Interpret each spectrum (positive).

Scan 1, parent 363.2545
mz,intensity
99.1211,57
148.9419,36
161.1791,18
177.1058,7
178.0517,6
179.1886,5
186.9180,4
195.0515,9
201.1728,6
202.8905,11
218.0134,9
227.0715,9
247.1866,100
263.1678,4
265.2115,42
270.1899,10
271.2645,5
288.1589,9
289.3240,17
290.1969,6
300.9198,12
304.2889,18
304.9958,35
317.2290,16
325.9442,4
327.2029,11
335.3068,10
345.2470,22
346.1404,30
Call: Ion formula probably C22H35O4+. A better scan would help confirm this. Some main peaks are unassigned, so the spectrum may be mixed. Eluted at 19 s.

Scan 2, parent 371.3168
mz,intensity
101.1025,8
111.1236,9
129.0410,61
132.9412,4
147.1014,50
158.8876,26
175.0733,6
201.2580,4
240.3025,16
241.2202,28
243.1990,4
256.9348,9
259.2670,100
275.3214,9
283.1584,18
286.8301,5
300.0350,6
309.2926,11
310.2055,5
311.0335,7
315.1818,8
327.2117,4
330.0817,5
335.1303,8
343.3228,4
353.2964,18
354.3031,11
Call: Ion formula probably C22H43O4+. Some main peaks are unassigned, so the spectrum may be mixed. Eluted at 21 s.

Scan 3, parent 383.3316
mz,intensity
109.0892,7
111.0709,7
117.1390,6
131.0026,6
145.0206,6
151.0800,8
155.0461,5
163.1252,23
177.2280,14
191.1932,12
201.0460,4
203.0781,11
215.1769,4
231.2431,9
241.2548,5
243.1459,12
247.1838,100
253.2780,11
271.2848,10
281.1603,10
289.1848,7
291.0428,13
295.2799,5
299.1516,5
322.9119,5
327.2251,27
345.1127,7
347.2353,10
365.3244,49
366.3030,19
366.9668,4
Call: Fragments with one fitting formula: 155.0461 C6H7N2O3+, 117.1390 C6H17N2+. No formula scored well. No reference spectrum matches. Eluted at 22 s.

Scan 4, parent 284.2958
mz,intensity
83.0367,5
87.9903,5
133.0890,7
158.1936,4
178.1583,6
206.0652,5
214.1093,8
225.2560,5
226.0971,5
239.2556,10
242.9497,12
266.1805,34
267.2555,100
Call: Ion formula probably C18H38NO+. Eluted at 14 s.

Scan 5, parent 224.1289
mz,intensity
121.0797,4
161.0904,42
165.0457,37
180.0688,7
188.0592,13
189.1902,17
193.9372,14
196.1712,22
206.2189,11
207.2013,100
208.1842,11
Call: Ion formula probably C12H18NO3+. Some main peaks are unassigned, so the spectrum may be mixed. Eluted at 26 s.

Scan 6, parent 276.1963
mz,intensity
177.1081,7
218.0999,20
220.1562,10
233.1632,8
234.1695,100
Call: Ion formula C17H26NO2+; adduct and structure open. A better scan would help confirm this. Some main peaks are unassigned, so the spectrum may be mixed. Eluted at 27 s.

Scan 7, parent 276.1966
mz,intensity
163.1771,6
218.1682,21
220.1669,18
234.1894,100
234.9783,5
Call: Ion formula probably C17H26NO2+. Some main peaks are unassigned, so the spectrum may be mixed. Eluted at 6 s.

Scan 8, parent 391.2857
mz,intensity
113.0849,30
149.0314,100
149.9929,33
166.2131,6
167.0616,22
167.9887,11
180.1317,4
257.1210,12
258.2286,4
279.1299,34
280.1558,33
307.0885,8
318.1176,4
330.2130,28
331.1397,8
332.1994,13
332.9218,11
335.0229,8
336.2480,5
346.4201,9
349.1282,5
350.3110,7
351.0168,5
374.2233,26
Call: Ion formula probably C24H39O4+. A better scan would help confirm this. Some main peaks are unassigned, so the spectrum may be mixed. Eluted at 7 s.

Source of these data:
Species: Homo sapiens
Mass spectrometer: LTQ Orbitrap Velos
Run details: strain: HEK293T-ACE2; material: cells; treatment: mock infection
Dataset: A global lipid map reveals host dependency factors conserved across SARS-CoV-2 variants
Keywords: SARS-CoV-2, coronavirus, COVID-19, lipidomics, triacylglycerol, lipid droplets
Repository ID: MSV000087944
